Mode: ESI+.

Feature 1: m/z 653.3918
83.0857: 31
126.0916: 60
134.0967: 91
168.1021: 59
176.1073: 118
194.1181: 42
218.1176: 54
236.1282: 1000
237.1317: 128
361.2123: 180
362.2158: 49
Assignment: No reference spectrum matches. No confident formula. Low-mass fragments fit 168.1021 C9H14NO2+, 134.0967 C9H12N+, 126.0916 C7H12NO+. RT = 253 s

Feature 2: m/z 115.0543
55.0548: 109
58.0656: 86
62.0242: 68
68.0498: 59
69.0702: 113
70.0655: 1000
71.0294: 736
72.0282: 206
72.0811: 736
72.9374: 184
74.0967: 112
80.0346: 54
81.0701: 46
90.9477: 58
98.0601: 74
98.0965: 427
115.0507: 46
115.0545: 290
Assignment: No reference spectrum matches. No confident formula. RT = 278 s

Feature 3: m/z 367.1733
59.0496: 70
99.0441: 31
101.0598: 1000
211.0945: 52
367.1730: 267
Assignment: Ion C17H28NaO7+, likely [M+Na]+ of C17H28O7; structure open. This ion alone may not settle the call. RT = 224 s.
Assigned peaks: 59.0496: C3H7O+; 101.0598: C5H9O2+; 211.0945: C9H16NaO4+; 367.1730: C17H28NaO7+ precursor

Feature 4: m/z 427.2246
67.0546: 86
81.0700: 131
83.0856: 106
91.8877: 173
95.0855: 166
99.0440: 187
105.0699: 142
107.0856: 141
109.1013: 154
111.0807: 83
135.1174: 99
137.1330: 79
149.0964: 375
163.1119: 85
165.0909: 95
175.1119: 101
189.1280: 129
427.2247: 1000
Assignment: Tentative composition C24H36KO4+. RT = 286 s.
Assigned peaks: 67.0546: C5H7+; 81.0700: C6H9+; 83.0856: C6H11+; 95.0855: C7H11+; 99.0440: C5H7O2+; 105.0699: C8H9+; 107.0856: C8H11+; 109.1013: C8H13+; 111.0807: C7H11O+; 135.1174: C10H15+; 137.1330: C10H17+; 149.0964: C10H13O+; 163.1119: C11H15O+; 165.0909: C10H13O2+; 175.1119: C12H15O+; 189.1280: C13H17O+; 427.2247: C24H36KO4+ precursor

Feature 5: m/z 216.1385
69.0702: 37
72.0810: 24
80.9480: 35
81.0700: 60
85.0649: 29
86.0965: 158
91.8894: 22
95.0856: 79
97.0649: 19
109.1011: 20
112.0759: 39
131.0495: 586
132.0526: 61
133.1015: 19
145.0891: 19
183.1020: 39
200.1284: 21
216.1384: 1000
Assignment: [M+H]+ of C14H17NO; best candidate, uncertain: N-Cinnamoylpiperidine, O=C(C=Cc1ccccc1)N1CCCCC1. Class: Cinnamic acids and derivatives. RT = 256 s.
Chance of each structure for C14H17NO [M+H]+: 0.63 N-Cinnamoylpiperidine, O=C(C=Cc1ccccc1)N1CCCCC1; 0.37 not listed
Assigned peaks: 69.0702: C5H9+; 72.0810: C4H10N+; 81.0700: C6H9+; 85.0649: C5H9O+; 86.0965: C5H12N+; 95.0856: C7H11+; 112.0759: C6H10NO+; 131.0495: C9H7O+ loss of C5H11N; 216.1384: C14H18NO+ precursor

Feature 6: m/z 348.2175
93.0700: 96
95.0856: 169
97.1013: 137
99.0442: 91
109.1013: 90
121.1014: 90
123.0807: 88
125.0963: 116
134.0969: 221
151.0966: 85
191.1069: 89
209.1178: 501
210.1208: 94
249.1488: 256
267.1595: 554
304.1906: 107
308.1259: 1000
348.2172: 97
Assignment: Ion formula C20H30NO4+; adduct and structure open. RT = 292 s.
Assigned peaks: 93.0700: C7H9+; 95.0856: C7H11+; 97.1013: C7H13+; 99.0442: C5H7O2+; 109.1013: C8H13+; 121.1014: C9H13+; 123.0807: C8H11O+; 125.0963: C8H13O+; 134.0969: C9H12N+; 151.0966: C6H15O4+; 191.1069: C12H15O2+; 209.1178: C12H17O3+; 249.1488: C15H21O3+ loss of C5H9NO; 267.1595: C15H23O4+ loss of C5H7N; 304.1906: C18H26NO3+ loss of C2H4O; 348.2172: C20H30NO4+ precursor

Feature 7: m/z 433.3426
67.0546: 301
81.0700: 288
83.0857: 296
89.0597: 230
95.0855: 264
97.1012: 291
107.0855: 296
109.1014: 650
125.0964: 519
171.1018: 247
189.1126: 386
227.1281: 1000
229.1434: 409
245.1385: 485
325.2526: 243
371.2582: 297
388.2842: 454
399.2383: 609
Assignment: Tentative composition C26H45N2O3+. This ion alone may not settle the call. RT = 257 s.
Assigned peaks: 67.0546: C5H7+; 81.0700: C6H9+; 83.0857: C6H11+; 95.0855: C7H11+; 97.1012: C7H13+; 107.0855: C8H11+; 109.1014: C8H13+; 125.0964: C8H13O+; 171.1018: C9H15O3+; 325.2526: C23H33O+; 388.2842: C24H38NO3+ loss of C2H7N

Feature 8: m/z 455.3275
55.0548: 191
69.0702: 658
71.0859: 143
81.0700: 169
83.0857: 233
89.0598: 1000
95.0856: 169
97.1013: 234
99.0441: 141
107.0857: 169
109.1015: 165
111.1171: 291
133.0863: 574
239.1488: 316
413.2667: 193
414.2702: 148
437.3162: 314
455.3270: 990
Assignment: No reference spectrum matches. No confident formula. Low-mass fragments fit 133.0863 C6H13O3+, 111.1171 C8H15+, 109.1015 C8H13+, 107.0857 C8H11+, 99.0441 C5H7O2+, 97.1013 C7H13+, 95.0856 C7H11+, 89.0598 C4H9O2+, 83.0857 C6H11+, 81.0700 C6H9+, 71.0859 C5H11+, 69.0702 C5H9+, 55.0548 C4H7+. Possible markers: 133.0863 (polyethylene glycol unit), 89.0598 (polyethylene glycol unit). RT = 268 s

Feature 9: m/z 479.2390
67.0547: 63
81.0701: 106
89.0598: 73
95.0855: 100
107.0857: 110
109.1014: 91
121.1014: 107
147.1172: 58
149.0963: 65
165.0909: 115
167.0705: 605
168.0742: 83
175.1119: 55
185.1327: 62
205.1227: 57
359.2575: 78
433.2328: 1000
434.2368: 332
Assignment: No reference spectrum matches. No confident formula. Mass differences fit CH2O2 to 433.2328. Low-mass fragments fit 167.0705 C9H11O3+, 149.0963 C10H13O+, 147.1172 C11H15+, 121.1014 C9H13+, 109.1014 C8H13+, 107.0857 C8H11+, 95.0855 C7H11+, 89.0598 C4H9O2+, 81.0701 C6H9+, 67.0547 C5H7+. RT = 292 s

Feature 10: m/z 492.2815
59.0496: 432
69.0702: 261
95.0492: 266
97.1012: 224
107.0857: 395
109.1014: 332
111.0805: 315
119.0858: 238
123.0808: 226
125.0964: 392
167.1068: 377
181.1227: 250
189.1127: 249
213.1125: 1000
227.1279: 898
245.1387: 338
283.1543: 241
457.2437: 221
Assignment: Tentative composition C23H42NO10+. RT = 237 s.
Assigned peaks: 59.0496: C3H7O+; 69.0702: C5H9+; 95.0492: C6H7O+; 97.1012: C7H13+; 107.0857: C8H11+; 109.1014: C8H13+; 111.0805: C7H11O+; 119.0858: C9H11+; 123.0808: C8H11O+; 125.0964: C8H13O+; 167.1068: C10H15O2+; 181.1227: C11H17O2+; 189.1127: C9H17O4+; 213.1125: C11H17O4+; 227.1279: C12H19O4+; 245.1387: C12H21O5+; 283.1543: C15H23O5+; 457.2437: C23H37O9+ loss of H2O + NH3

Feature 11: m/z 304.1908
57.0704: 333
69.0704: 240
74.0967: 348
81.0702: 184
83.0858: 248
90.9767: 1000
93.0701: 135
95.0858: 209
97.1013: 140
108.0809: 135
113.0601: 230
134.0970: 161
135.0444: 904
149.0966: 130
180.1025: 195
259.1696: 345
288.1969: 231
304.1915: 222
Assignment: Tentative composition C18H26NO3+. RT = 293 s.
Assigned peaks: 57.0704: C4H9+; 69.0704: C5H9+; 74.0967: C4H12N+; 81.0702: C6H9+; 83.0858: C6H11+; 93.0701: C7H9+; 95.0858: C7H11+; 97.1013: C7H13+; 108.0809: C7H10N+; 113.0601: C6H9O2+; 134.0970: C9H12N+; 135.0444: C8H7O2+; 149.0966: C10H13O+; 180.1025: C10H14NO2+; 259.1696: C17H23O2+ loss of CH3NO; 304.1915: C18H26NO3+ precursor

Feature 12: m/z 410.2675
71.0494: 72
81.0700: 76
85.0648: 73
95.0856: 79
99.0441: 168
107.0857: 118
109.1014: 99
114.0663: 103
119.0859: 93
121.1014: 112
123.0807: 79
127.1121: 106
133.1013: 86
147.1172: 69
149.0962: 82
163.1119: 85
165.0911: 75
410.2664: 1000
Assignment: Tentative composition C24H37NNaO3+. This ion alone may not settle the call. RT = 257 s.
Assigned peaks: 71.0494: C4H7O+; 81.0700: C6H9+; 85.0648: C5H9O+; 95.0856: C7H11+; 99.0441: C5H7O2+; 107.0857: C8H11+; 109.1014: C8H13+; 119.0859: C9H11+; 121.1014: C9H13+; 123.0807: C8H11O+; 127.1121: C8H15O+; 133.1013: C10H13+; 147.1172: C11H15+; 149.0962: C10H13O+; 163.1119: C11H15O+; 165.0911: C10H13O2+; 410.2664: C24H37NNaO3+ precursor

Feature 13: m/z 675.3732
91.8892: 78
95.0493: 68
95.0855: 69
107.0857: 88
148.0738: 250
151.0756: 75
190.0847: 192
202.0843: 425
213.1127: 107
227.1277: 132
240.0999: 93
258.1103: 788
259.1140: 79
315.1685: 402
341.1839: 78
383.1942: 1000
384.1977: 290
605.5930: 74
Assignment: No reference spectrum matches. No confident formula. Low-mass fragments fit 151.0756 C9H11O2+, 107.0857 C8H11+, 95.0855 C7H11+, 95.0493 C6H7O+. RT = 255 s

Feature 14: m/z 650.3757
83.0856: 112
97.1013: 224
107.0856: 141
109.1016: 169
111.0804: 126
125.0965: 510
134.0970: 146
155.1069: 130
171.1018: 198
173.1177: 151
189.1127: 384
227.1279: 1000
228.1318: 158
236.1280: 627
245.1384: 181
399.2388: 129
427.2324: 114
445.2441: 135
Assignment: Tentative composition C31H56NO13+. RT = 274 s.
Assigned peaks: 83.0856: C6H11+; 97.1013: C7H13+; 107.0856: C8H11+; 109.1016: C8H13+; 111.0804: C7H11O+; 125.0965: C8H13O+; 155.1069: C9H15O2+; 171.1018: C9H15O3+; 173.1177: C9H17O3+; 189.1127: C9H17O4+; 227.1279: C12H19O4+; 236.1280: C13H18NO3+; 245.1384: C12H21O5+; 399.2388: C21H35O7+; 427.2324: C22H35O8+; 445.2441: C22H37O9+

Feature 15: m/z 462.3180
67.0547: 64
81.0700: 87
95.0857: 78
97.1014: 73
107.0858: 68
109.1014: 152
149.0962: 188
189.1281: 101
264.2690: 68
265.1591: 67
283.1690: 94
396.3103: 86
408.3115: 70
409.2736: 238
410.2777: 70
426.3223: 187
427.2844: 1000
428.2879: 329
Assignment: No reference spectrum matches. No confident formula. Low-mass fragments fit 149.0962 C10H13O+, 109.1014 C8H13+, 107.0858 C8H11+, 97.1014 C7H13+, 95.0857 C7H11+, 81.0700 C6H9+, 67.0547 C5H7+. RT = 282 s

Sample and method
Species: Homo sapiens
Mass spectrometer: Q Exactive
Study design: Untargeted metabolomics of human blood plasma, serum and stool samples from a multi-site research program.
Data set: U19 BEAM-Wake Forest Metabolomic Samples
